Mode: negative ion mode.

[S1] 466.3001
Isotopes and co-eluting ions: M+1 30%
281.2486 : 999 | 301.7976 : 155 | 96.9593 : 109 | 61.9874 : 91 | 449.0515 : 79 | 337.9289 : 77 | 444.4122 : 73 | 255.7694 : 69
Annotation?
Ranked ion formulas (unconfirmed): C26H44NO4S- (32% of fragment height). Observed at 181 s. CE 40.

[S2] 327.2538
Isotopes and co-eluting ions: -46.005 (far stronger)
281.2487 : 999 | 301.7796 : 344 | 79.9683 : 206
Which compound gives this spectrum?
Best ion formula, uncertain: C19H35O4-. Observed at 181 s. CE 40.
Peak assignments: 281.2487: C18H33O2- loss of CH2O2

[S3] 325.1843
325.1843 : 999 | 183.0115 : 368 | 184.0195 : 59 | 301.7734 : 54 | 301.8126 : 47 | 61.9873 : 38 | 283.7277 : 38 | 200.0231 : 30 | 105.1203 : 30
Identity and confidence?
Best ion formula, uncertain: C18H29O3S-. Class: Benzene and substituted derivatives. Observed at 182 s. CE 40.
Peak assignments: 183.0115: C8H7O3S- loss of C10H22; 184.0195: C8H8O3S-•; 325.1843: precursor

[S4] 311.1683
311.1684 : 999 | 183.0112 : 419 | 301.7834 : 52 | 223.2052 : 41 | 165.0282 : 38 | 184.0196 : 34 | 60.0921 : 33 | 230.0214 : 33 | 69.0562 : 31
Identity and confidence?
Likely formula C17H28O3S ([M-H]-, ion C17H27O3S-). Class: Benzene and substituted derivatives. This scan alone may not settle the call. Observed at 182 s. CE 40.
Peak assignments: 183.0112: C8H7O3S- loss of C9H20; 311.1684: precursor
Chance of each structure for C17H28O3S [M-H]-: 4-undecan-3-ylbenzenesulfonic acid, CCCCCCCCC(CC)c1ccc(S(=O)(=O)O)cc1 0.12; 4-undecan-6-ylbenzenesulfonic acid, CCCCCC(CCCCC)c1ccc(S(=O)(=O)O)cc1 0.10; C11-LAS, CCCCCCC(CCCC)c1ccc(S(=O)(=O)O)cc1 0.06; 4-undecan-2-ylbenzenesulfonic acid, CCCCCCCCCC(C)c1ccc(S(=O)(=O)O)cc1 0.06; none of these 0.66

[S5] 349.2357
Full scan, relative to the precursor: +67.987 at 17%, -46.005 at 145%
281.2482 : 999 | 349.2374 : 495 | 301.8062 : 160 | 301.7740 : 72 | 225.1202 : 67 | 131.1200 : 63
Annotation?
Best ion formula, uncertain: C19H34NaO4-. Another ion of the same compound would help confirm this. Observed at 183 s. CE 40.
Peak assignments: 281.2482: C18H33O2- loss of CHNaO2; 349.2374: precursor

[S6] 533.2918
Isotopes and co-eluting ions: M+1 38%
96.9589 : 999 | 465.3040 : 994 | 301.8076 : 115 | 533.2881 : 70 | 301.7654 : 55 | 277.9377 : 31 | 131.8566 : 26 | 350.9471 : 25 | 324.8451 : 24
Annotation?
The ion is C28H46NaO6S-. Another ion of the same compound would help confirm this. Observed at 185 s. CE 40.

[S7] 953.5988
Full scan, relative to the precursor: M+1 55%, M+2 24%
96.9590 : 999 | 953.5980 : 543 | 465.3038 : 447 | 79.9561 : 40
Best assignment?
Best ion formula, uncertain: C54H90NaO8S2-. Another ion of the same compound would help confirm this. Observed at 185 s. CE 40.
Peak assignments: 96.9590: HO4S-; 465.3038: C27H45O4S-; 953.5980: precursor

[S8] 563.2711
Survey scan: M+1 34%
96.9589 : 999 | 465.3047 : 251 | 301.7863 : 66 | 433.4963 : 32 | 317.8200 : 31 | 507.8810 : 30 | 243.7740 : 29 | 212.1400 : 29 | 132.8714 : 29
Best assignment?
Best ion formula, uncertain: C27H47O8S2-. This scan alone may not settle the call. Observed at 186 s. CE 40.

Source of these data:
Source: Homo sapiens; Rickettsia parkeri
MS platform: Thermo Q Exactive HF hybrid Orbitrap
Material: A549 cells
Time: 4 days
Treatment: Rickettsia parkeri infection
Strain: A549
Dataset: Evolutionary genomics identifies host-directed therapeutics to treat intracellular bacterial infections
